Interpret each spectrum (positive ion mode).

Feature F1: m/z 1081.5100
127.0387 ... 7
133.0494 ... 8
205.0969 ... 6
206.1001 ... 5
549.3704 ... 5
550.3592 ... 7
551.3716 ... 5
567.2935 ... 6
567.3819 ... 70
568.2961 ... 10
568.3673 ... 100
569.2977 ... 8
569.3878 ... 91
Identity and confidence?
Low-mass fragments fit 133.0494 C5H9O4+, 127.0387 C6H7O3+. No formula scored well. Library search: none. RT = 13.9 min

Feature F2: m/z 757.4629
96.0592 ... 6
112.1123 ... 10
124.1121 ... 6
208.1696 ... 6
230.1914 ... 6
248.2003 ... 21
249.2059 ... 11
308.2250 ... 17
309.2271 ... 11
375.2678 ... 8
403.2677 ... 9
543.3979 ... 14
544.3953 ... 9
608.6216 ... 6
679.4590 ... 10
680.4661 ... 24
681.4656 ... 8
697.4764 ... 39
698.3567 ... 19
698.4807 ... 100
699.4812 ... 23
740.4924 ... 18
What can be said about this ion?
Best ion formula, uncertain: C42H65N2O10+. A better scan would help confirm this. RT = 13.9 min

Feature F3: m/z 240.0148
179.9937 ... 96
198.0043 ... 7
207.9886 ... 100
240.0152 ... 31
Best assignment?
[M+H]+ of C10H9NO2S2, probably methyl 2-(1,3-benzothiazol-2-ylsulfanyl)acetate, COC(=O)CSc1nc2ccccc2s1. Class: Benzothiazoles. (p = 0.80). RT = 14.2 min.
Peaks:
  m/z 240.0152 precursor
  m/z 207.9886 C9H6NOS2+ loss of CH4O
  m/z 198.0043 C8H8NOS2+ loss of C2H2O
  m/z 179.9937 C8H6NS2+ loss of C2H4O2
Chance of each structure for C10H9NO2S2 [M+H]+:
  methyl 2-(1,3-benzothiazol-2-ylsulfanyl)acetate, COC(=O)CSc1nc2ccccc2s1 (0.80)
  something else (0.20)

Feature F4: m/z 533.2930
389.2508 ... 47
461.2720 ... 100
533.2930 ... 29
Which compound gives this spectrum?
C24H46NaO11+; most likely C24H46O11 as [M+Na]+. No structure assigned. (p = 0.74). RT = 13.8 min.
Peaks:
  m/z 533.2930 precursor
  m/z 461.2720 C21H42NaO9+ loss of C3H4O2
  m/z 389.2508 C18H38NaO7+

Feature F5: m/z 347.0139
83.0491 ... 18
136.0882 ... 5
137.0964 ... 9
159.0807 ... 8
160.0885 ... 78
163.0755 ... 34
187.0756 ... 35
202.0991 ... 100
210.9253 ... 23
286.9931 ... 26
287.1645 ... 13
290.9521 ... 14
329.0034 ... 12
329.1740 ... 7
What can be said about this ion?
Neutral losses: H2O to 329.0034, C4H8 to 290.9521, C2H4O2 to 286.9931. Low-mass fragments fit 137.0964 C9H13O+, 83.0491 C5H7O+. No formula scored well. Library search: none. RT = 13.5 min

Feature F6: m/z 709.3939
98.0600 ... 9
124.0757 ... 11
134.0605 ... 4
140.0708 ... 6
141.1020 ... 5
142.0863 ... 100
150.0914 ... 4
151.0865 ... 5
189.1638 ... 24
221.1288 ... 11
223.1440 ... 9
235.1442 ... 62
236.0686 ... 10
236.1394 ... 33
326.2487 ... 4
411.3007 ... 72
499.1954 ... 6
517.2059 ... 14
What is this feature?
Low-mass fragments fit 142.0863 C7H12NO2+, 141.1020 C7H13N2O+, 140.0708 C7H10NO2+, 124.0757 C7H10NO+, 98.0600 C5H8NO+. No formula scored well. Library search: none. RT = 13.9 min

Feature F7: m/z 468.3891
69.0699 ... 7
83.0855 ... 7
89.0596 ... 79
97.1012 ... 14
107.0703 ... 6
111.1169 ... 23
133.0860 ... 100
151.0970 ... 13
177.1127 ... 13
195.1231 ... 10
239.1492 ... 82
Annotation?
Tentatively Hexaethylene glycol monododecyl ether, CCCCCCCCCCCCOCCOCCOCCOCCOCCOCCO or a related isomer (C24H50O7, [M+NH4]+). (p = 0.52). RT = 14.0 min.
Peaks:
  m/z 239.1492 C10H23O6+
  m/z 195.1231 C8H19O5+
  m/z 151.0970 C6H15O4+
  m/z 111.1169 C8H15+
  m/z 107.0703 C4H11O3+
  m/z 97.1012 C7H13+
  m/z 83.0855 C6H11+
  m/z 69.0699 C5H9+
Chance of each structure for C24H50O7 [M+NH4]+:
  OCCCCCCCCCCCCCCOCCOCCOCCOCCOCCO (in silico) (0.08)
  CCCCCCCCCCCCC(O)COCCOCCOCCOCCOCCO (0.06)
  Hexaethylene glycol monododecyl ether, CCCCCCCCCCCCOCCOCCOCCOCCOCCOCCO (0.04)
  something else (0.82)

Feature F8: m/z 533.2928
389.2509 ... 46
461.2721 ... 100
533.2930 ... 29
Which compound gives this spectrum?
C24H46NaO11+; most likely C24H46O11 as [M+Na]+. No structure assigned. (p = 0.75). RT = 14.0 min.
Peaks:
  m/z 533.2930 precursor
  m/z 461.2721 C21H42NaO9+ loss of C3H4O2
  m/z 389.2509 C18H38NaO7+

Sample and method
Source given for the study: environmental samples
Instrument: Q Exactive
Preparation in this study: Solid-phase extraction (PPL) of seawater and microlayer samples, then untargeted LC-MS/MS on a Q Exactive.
Setting: seaspray mesocosm
Extract: solid-phase extraction (PPL)
Material: total organic matter
Dataset: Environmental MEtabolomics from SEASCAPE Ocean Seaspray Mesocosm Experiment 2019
